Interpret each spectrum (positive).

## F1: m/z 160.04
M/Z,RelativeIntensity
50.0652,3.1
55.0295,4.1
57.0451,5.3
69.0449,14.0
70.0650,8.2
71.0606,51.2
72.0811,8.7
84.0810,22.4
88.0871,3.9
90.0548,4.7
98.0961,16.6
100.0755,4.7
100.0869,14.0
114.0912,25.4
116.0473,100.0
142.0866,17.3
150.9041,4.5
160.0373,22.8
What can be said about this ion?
Small ions: 71.0606 C3H7N2+, 69.0449 C3H5N2+, 57.0451 C2H5N2+. Observed at 10.0 min.

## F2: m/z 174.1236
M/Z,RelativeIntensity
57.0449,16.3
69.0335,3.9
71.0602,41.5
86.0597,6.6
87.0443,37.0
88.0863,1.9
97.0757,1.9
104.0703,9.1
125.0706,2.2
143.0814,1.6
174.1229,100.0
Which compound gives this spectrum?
Small ions: 87.0443 C4H7O2+, 71.0602 C3H7N2+, 57.0449 C2H5N2+. Observed at 10.0 min.

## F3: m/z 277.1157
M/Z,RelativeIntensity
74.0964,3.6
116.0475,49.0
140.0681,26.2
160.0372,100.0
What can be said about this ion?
Not annotated. Observed at 10.1 min.

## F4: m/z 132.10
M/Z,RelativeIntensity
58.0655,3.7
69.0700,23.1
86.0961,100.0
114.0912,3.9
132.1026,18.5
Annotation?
Small ions: 86.0961 C5H12N+. Observed at 10.0 min.

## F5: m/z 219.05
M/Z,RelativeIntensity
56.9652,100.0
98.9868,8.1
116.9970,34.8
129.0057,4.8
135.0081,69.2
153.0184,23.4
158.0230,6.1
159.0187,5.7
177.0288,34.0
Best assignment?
Likely calcium adduct ion: CaC3H14N3O4Na+. Observed at 10.1 min.

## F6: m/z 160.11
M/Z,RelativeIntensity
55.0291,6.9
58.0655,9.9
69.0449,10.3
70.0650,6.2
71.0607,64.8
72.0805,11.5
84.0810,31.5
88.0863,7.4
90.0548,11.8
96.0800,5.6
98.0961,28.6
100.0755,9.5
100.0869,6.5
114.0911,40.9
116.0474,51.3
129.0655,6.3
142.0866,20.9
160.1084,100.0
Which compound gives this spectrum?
Small ions: 98.0961 C6H12N+, 84.0810 C5H10N+, 71.0607 C3H7N2+. Observed at 10.0 min.

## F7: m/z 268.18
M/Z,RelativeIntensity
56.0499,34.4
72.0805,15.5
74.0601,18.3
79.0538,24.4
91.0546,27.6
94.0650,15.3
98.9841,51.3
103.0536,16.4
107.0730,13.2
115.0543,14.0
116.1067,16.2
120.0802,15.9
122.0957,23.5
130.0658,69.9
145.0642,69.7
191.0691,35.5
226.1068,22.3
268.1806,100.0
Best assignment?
Small ions: 91.0546 C7H7+, 79.0538 C6H7+, 56.0499 C3H6N+. Observed at 10.0 min.

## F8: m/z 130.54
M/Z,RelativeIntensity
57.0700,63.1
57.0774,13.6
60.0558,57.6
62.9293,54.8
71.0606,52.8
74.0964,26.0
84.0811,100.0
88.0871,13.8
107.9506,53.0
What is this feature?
No confident match or formula. Observed at 10.0 min.

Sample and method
Organism or sample type: Homo sapiens
Instrument: Q Exactive
Preparation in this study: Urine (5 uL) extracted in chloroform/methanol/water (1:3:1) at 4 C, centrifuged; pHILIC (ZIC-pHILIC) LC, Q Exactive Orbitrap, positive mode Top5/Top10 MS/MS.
Method: pHILIC, Q Exactive, positive mode MS/MS
Smoking: ExSmoker
Clinical group: resistant hypertension patients
Extract: chloroform/methanol/water (1:3:1)
Material: urine
Project: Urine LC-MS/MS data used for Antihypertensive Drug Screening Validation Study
